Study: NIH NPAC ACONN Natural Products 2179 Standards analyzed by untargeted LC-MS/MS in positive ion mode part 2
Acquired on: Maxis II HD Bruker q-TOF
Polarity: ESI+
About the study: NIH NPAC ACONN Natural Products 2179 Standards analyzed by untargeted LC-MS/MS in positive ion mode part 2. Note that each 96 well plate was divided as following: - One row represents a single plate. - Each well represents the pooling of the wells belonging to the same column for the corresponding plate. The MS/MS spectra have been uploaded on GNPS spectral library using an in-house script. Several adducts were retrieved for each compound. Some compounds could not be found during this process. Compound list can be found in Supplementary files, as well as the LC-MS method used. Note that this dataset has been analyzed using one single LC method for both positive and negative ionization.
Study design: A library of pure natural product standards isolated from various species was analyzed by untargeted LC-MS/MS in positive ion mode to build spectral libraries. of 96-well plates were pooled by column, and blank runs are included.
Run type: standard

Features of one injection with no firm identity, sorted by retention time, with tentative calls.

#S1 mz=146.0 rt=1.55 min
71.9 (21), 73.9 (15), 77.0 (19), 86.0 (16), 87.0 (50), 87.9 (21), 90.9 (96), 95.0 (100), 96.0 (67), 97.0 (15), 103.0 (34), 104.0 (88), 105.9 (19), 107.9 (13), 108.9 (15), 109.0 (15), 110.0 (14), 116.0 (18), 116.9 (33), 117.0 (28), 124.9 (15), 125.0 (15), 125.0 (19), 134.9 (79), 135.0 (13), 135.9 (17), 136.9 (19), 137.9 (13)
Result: Reads as inorganic or metal-containing ion. A better scan would help confirm this.

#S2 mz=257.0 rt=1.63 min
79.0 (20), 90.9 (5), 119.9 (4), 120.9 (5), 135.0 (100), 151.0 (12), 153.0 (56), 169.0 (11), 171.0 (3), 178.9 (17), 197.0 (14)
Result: Reads as inorganic or metal-containing ion.

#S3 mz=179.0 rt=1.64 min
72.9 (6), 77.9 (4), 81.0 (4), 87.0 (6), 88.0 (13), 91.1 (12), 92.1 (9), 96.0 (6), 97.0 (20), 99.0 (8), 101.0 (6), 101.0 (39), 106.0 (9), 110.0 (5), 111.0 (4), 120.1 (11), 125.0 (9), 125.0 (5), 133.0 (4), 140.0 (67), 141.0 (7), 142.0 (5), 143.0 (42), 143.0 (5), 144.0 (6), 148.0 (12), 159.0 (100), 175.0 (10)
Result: Ion formula probably C4H12NaO2S2+. A better scan would help confirm this.

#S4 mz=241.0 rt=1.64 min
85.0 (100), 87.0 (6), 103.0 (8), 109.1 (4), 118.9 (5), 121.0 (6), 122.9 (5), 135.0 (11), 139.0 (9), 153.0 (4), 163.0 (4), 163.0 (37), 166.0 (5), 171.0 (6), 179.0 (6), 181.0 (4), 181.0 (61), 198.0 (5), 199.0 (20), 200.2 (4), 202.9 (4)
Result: Reads as inorganic or metal-containing ion.

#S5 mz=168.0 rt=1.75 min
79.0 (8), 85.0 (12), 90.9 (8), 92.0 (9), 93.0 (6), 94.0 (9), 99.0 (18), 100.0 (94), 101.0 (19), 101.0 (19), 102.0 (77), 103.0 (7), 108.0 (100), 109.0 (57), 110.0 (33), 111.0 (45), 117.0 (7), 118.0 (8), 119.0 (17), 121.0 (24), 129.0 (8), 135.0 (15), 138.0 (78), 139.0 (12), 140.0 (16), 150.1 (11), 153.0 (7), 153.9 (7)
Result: Reads as magnesium adduct ion (MgC5H8N2OS+).

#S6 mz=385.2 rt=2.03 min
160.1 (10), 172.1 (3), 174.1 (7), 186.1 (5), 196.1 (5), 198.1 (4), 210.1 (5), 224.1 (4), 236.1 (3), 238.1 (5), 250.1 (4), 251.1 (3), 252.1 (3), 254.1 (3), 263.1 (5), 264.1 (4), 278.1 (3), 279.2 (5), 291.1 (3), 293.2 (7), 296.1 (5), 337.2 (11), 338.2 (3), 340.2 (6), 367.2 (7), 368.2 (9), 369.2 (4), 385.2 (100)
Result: Ion formula probably C21H25N2O5+.

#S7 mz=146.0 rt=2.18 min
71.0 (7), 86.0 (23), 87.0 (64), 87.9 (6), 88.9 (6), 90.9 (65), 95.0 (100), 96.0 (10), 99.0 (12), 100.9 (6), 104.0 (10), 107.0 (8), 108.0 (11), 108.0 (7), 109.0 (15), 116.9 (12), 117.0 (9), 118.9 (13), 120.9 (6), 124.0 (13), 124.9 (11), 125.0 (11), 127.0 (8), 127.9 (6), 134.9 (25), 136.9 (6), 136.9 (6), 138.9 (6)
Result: Reads as inorganic or metal-containing ion. A better scan would help confirm this.

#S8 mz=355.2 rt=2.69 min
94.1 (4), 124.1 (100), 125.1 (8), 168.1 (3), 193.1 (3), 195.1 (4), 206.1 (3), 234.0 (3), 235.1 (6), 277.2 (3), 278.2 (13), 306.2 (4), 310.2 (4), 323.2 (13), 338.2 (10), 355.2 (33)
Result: Ion formula probably C21H27N2O3+.

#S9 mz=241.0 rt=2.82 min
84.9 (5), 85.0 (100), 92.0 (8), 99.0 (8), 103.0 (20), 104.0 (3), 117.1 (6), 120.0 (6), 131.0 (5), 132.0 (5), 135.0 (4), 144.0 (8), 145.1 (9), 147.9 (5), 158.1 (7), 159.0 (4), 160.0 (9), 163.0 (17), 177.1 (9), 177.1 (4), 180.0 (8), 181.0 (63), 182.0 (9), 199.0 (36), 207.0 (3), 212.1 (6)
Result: Reads as inorganic or metal-containing ion. A better scan would help confirm this.

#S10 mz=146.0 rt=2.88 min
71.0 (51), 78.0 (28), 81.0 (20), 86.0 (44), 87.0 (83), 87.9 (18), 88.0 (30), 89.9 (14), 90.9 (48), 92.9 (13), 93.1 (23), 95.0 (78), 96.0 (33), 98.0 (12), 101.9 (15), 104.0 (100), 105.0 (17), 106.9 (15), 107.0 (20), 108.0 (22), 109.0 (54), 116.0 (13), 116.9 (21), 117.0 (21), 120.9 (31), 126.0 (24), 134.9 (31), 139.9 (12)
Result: Reads as inorganic or metal-containing ion. A better scan would help confirm this.

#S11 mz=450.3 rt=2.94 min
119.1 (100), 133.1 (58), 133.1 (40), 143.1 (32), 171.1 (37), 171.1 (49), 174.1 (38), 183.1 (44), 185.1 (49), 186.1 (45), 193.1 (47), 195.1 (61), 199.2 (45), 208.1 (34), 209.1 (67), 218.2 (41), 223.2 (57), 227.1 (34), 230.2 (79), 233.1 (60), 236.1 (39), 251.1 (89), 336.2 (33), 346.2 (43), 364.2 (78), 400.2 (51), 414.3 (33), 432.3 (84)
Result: Ion formula probably C25H40NO6+.

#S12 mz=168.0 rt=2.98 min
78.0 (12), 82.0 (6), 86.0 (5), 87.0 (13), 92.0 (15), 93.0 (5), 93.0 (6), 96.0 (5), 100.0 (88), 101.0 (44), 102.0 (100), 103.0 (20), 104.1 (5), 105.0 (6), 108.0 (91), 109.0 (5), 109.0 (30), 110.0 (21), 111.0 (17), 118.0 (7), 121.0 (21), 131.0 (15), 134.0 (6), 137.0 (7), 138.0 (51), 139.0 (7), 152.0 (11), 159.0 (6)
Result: Reads as magnesium adduct ion (MgC5H8N2OS+).

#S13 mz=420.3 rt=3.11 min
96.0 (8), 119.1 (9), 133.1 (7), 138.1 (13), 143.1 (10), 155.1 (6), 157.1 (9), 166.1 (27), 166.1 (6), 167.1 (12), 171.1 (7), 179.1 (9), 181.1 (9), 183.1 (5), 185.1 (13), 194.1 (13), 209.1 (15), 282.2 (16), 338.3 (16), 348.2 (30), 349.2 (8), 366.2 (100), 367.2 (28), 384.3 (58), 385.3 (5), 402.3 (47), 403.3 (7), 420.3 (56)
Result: Ion C24H38NO5+, likely [M+H]+ of C24H37NO5; structure open.

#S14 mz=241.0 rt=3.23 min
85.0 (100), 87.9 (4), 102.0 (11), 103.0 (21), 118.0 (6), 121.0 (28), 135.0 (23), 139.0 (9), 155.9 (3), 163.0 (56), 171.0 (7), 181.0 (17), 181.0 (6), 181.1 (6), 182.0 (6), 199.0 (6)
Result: Reads as inorganic or metal-containing ion.

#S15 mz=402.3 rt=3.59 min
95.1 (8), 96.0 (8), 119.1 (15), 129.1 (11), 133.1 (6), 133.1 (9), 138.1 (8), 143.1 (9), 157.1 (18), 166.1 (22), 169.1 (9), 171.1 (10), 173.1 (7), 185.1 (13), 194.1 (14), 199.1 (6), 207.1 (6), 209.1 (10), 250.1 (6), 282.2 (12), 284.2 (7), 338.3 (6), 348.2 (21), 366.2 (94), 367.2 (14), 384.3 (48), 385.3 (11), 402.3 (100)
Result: Ion C24H36NO4+, likely [M+H]+ of C24H35NO4; structure open.
Ranked candidates: Aspochalasin M, CC1=CC2C=C(C)C(C)C3C(CC(C)C)NC(=O)C23C(=O)CCC(O)C(=O)CC1 as [M+H]+, p=36% | Aspergillin PZ, CC1=CC2C3C(CC(=O)C24C(=O)NC(CC(C)C)C4C1C)C1OC3(C)CCC1O as [M+H]+, p=5% | CC1=CC2C3C(C(O)CCCC3(C)O)C(O)C(=O)C23C(=O)NC(CC(C)C)C3C1C as [M+H-H2O]+, p=5% | Aspochalasin S, CC1=CC2C=C(C)C(C)C3C(CC(C)C)NC(=O)C23C(=O)CC(O)C(=O)CCC1 as [M+H]+, p=3% | Aspochalasin E, CC1=CC2C=C(C)C(C)C3C(CC(C)C)NC(=O)C23C(=O)CC(O)C(O)C(O)CC1 as [M+H-H2O]+, p=3% | something else, p=48%

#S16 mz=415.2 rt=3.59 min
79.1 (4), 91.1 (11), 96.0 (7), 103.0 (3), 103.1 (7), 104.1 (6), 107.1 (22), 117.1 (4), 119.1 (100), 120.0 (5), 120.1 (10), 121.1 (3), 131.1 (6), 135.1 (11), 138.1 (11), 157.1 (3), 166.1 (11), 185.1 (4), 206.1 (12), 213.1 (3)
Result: Ion formula probably C24H31O6+.

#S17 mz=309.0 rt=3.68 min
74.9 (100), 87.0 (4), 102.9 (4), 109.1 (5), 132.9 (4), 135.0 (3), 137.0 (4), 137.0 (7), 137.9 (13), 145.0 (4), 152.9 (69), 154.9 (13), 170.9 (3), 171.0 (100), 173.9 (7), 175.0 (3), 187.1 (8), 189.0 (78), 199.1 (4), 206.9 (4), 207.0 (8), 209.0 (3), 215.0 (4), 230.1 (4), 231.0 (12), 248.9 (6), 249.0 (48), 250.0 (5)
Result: Reads as inorganic or metal-containing ion.

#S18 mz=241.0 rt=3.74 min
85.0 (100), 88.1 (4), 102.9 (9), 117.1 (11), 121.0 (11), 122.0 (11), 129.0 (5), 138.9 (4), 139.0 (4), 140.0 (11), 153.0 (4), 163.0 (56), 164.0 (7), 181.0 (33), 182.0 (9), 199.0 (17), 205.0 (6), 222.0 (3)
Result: Reads as inorganic or metal-containing ion.

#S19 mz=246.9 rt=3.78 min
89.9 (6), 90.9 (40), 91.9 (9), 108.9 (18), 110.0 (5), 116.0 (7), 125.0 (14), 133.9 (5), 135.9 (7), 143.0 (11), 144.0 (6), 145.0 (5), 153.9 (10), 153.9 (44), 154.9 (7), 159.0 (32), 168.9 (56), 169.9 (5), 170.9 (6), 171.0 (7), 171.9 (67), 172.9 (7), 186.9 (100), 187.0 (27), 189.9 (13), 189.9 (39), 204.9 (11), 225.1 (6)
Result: Reads as inorganic or metal-containing ion. A better scan would help confirm this.
